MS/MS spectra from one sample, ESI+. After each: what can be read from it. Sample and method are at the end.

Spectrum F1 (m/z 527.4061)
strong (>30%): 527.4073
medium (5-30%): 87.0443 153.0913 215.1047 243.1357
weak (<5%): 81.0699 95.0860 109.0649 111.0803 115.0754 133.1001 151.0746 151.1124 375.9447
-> Fragments with one fitting formula: 151.1124 C10H15O+, 115.0754 C6H11O2+, 95.0860 C7H11+, 87.0443 C4H7O2+, 81.0699 C6H9+. Elutes at 416 s.

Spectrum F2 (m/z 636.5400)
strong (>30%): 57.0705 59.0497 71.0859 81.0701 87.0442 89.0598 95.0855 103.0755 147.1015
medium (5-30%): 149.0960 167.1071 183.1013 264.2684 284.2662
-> Best ion formula, uncertain: C35H74NO8+. Another ion of the same compound would help confirm this. Estimated probability 0.53. Elutes at 416 s.

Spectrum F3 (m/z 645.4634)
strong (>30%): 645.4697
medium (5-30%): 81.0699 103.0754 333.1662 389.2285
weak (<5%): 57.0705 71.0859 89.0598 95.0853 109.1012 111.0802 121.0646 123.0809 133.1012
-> Fragments with one fitting formula: 109.1012 C8H13+, 103.0754 C5H11O2+, 95.0853 C7H11+, 89.0598 C4H9O2+, 81.0699 C6H9+. Elutes at 416 s.

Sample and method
Species: Homo sapiens
Acquired on: Q Exactive
Study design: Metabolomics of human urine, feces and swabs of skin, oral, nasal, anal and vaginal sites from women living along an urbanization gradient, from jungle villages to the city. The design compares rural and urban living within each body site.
This injection: extract: ethanol-water (9:1); clinical group: healthy; material: vagina; method: C18 positive ESI, Q Exactive
Data set: Amerindians UrbanizationGradient
Tags: feces, urine, skin, urban
MassIVE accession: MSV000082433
